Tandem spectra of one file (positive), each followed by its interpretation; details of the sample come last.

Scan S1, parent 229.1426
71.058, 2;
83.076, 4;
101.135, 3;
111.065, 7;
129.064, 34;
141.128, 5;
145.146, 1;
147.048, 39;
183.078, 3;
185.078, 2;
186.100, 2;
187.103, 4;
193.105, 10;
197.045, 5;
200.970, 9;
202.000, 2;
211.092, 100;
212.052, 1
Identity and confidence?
Tentative composition C12H21O4+. This scan alone may not settle the call. Much of the strong signal is not assigned to this ion. RT 9.4 min.

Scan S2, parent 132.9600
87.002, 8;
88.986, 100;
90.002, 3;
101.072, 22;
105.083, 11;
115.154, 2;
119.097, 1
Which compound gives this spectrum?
Reads as inorganic or metal-containing ion. This scan alone may not settle the call. RT 9.4 min.

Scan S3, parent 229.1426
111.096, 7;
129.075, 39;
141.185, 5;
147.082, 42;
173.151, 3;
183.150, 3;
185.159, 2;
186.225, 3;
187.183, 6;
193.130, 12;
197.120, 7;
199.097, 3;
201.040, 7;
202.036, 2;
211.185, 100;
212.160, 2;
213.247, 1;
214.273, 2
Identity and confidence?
Tentative composition C12H21O4+. This scan alone may not settle the call. Much of the strong signal is not assigned to this ion. RT 9.4 min.

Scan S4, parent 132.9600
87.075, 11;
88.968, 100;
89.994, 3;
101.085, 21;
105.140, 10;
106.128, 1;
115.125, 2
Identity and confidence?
Reads as inorganic or metal-containing ion. This scan alone may not settle the call. RT 9.4 min.

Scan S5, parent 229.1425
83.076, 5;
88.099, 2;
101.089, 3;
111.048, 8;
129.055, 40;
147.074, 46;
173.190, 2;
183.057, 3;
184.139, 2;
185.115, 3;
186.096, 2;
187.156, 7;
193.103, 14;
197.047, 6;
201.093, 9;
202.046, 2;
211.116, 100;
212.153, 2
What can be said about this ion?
Tentative composition C12H21O4+. This scan alone may not settle the call. Much of the strong signal is not assigned to this ion. RT 9.4 min.

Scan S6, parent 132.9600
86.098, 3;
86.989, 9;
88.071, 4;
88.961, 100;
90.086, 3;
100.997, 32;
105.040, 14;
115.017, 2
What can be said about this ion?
Reads as inorganic or metal-containing ion. This scan alone may not settle the call. RT 9.4 min.

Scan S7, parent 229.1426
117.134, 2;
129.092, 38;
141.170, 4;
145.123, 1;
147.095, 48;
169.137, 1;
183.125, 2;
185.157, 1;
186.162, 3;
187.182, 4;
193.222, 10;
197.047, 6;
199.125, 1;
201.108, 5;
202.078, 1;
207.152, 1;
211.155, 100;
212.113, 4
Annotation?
Tentative composition C12H21O4+. This scan alone may not settle the call. Much of the strong signal is not assigned to this ion. RT 9.4 min.

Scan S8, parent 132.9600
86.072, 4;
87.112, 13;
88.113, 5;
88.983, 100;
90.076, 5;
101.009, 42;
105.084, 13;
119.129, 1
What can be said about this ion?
Reads as inorganic or metal-containing ion. This scan alone may not settle the call. RT 9.5 min.

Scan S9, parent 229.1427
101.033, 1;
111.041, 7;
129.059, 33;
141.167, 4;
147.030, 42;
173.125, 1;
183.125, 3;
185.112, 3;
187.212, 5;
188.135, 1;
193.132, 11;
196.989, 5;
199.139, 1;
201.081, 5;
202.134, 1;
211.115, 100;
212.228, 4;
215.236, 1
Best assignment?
Tentative composition C12H21O4+. This scan alone may not settle the call. Much of the strong signal is not assigned to this ion. RT 9.5 min.

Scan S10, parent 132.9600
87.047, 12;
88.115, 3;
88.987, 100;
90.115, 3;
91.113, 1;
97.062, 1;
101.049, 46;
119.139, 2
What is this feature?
Reads as inorganic or metal-containing ion. This scan alone may not settle the call. RT 9.5 min.

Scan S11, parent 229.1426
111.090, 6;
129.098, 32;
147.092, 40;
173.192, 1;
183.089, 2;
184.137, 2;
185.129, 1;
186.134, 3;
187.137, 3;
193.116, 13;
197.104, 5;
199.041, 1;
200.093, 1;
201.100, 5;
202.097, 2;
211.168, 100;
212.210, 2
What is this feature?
Tentative composition C12H21O4+. This scan alone may not settle the call. Much of the strong signal is not assigned to this ion. RT 9.5 min.

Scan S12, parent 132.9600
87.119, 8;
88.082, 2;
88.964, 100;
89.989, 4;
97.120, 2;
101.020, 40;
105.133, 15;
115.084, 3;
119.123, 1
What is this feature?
Reads as inorganic or metal-containing ion. This scan alone may not settle the call. RT 9.5 min.

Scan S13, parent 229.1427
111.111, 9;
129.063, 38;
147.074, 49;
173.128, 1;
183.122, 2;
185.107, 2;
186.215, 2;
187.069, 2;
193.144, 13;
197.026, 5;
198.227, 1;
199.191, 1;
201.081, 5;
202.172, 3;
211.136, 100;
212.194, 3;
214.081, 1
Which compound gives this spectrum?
Ion C12H21O4+, likely [M+H]+ of C12H20O4; structure open. Much of the strong signal is not assigned to this ion. RT 9.5 min.

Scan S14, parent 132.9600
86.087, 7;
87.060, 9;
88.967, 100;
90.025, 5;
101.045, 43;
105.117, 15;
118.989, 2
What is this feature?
Reads as inorganic or metal-containing ion. This scan alone may not settle the call. RT 9.5 min.

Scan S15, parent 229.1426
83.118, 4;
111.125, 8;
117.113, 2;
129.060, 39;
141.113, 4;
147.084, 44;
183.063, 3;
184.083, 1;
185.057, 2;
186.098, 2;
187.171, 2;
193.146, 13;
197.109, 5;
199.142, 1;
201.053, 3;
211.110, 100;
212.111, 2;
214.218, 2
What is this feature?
Tentative composition C12H21O4+. This scan alone may not settle the call. Much of the strong signal is not assigned to this ion. RT 9.5 min.

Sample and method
Organism: Homo sapiens
MS platform: LTQ Orbitrap Velos (Thermo Scientific)
This injection: material: maternal plasma
Dataset: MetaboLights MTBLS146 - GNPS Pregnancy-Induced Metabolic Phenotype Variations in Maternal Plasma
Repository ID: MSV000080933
